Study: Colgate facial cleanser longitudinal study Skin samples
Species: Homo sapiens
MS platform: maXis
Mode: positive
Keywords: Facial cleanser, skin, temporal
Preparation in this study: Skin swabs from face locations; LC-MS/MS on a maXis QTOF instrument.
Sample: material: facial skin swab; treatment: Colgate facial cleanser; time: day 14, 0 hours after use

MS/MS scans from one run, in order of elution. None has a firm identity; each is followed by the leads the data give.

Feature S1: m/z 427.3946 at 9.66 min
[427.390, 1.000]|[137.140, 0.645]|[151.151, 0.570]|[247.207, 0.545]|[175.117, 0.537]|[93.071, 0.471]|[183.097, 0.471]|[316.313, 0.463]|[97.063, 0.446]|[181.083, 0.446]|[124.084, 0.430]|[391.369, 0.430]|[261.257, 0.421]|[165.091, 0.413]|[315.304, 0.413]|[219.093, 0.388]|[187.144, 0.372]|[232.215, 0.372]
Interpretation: The ion is C30H51O+. A better scan would help confirm this. Much of the strong signal is not assigned to this ion.

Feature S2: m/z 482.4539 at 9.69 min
[226.216, 1.000] = C14H28NO+|[244.228, 0.647] = C14H30NO2+|[254.247, 0.333] = C16H32NO+|[255.249, 0.181]|[282.283, 0.132]|[227.218, 0.115]|[272.262, 0.111]|[245.232, 0.093]|[87.047, 0.051]|[299.130, 0.047]|[465.378, 0.047]|[467.244, 0.047]|[480.442, 0.047]|[283.296, 0.044]|[273.271, 0.042]|[268.270, 0.041]|[225.076, 0.040]|[300.301, 0.040]
Interpretation: Likely formula C30H59NO3 ([M+H]+, ion C30H60NO3+). Class: Fatty Acyls. A better scan would help confirm this. Confidence 0.89.

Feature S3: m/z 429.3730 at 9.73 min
[429.372, 1.000] = C29H49O2+ precursor|[165.090, 0.270] = C10H13O2+|[205.123, 0.094] = C13H17O2+|[427.299, 0.041]|[166.094, 0.038]|[124.084, 0.031]|[219.140, 0.031]|[191.105, 0.031] = C12H15O2+|[275.205, 0.027]|[149.094, 0.026]|[233.154, 0.026] = C15H21O2+ (loss of C14H28)|[163.113, 0.024] = C11H15O+|[289.208, 0.023]|[331.255, 0.021]|[271.169, 0.020]|[203.149, 0.019]|[171.113, 0.018]|[383.344, 0.017]
Interpretation: Best ion formula, uncertain: C29H49O2+. Confidence 0.87.

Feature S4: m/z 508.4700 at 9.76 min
[226.214, 1.000] = C14H28NO+|[244.227, 0.706] = C14H30NO2+|[254.247, 0.359] = C16H32NO+|[227.218, 0.164]|[272.252, 0.111]|[300.288, 0.097] = C18H38NO2+|[282.276, 0.093] = C18H36NO+|[268.264, 0.071] = C17H34NO+|[255.245, 0.062]|[281.272, 0.062]|[326.304, 0.053] = C20H40NO2+ (loss of C12H22O)|[228.226, 0.051]|[281.297, 0.048]|[237.220, 0.047] = C16H29O+|[177.165, 0.041] = C13H21+|[310.308, 0.041] = C20H40NO+ (loss of C12H22O2)|[331.161, 0.039]|[339.118, 0.039]
Interpretation: Likely the lipid Cer 32:2;O2 (C32H61NO3, [M+H]+). Confidence 0.89.

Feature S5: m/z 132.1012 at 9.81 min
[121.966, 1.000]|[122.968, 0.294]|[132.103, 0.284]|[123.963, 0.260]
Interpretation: Best ion formula, uncertain: C6H14NO2+. A better scan would help confirm this. Much of the strong signal is not assigned to this ion.

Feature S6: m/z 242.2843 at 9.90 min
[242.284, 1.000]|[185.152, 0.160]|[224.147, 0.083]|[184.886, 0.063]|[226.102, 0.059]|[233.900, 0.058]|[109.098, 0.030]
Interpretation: Best ion formula, uncertain: C16H36N+.

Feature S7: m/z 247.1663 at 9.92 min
[124.087, 1.000] = C6H10N3+ (loss of C6H9N3)|[247.166, 0.715] = C12H19N6+ precursor|[165.113, 0.104] = C8H13N4+ (loss of C4H6N2)|[206.143, 0.086]|[125.091, 0.063]|[189.114, 0.040]|[189.014, 0.032]|[188.110, 0.024]|[173.984, 0.021]|[107.058, 0.020]
Interpretation: Best ion formula, uncertain: C12H19N6+. Confidence 0.74.

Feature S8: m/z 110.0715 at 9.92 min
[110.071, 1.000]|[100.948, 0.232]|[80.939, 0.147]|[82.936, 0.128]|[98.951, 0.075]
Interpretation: Likely formula C5H7N3 ([M+H]+, ion C5H8N3+).

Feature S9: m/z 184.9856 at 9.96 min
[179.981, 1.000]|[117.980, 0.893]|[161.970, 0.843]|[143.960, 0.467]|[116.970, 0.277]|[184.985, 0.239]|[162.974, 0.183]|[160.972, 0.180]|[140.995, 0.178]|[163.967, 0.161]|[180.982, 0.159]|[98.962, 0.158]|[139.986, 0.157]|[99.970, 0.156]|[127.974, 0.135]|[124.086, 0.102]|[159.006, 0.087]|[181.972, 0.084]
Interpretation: Likely inorganic or metal-containing ion. Confidence 0.80.

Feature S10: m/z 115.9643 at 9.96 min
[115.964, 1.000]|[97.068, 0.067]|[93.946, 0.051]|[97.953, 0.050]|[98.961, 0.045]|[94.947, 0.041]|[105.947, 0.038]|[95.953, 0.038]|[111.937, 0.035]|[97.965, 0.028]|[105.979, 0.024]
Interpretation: Likely inorganic or metal-containing ion. A better scan would help confirm this. Confidence 0.69.

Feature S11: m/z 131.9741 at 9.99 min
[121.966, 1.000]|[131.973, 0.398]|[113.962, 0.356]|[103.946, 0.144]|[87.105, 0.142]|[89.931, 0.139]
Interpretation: Reads as iron adduct ion (FeC2H6NO2+). A better scan would help confirm this. Confidence 0.94.

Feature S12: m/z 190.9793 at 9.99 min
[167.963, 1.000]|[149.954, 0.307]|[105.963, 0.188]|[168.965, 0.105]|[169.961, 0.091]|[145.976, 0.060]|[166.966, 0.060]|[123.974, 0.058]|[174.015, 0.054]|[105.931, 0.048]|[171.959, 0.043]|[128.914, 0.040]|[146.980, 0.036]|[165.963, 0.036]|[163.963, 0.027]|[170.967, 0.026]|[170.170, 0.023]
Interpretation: Likely inorganic or metal-containing ion. Confidence 0.80.

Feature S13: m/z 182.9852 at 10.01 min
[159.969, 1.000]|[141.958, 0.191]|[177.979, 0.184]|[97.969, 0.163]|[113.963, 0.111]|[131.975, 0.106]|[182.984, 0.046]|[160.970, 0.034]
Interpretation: Likely inorganic or metal-containing ion. Confidence 0.80.

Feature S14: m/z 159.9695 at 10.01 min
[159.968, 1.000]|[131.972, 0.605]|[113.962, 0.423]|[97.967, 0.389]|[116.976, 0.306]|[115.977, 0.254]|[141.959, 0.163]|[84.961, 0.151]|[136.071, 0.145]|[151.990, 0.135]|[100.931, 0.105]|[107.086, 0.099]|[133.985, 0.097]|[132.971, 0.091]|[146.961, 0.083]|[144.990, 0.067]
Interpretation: Likely inorganic or metal-containing ion. Confidence 0.80.
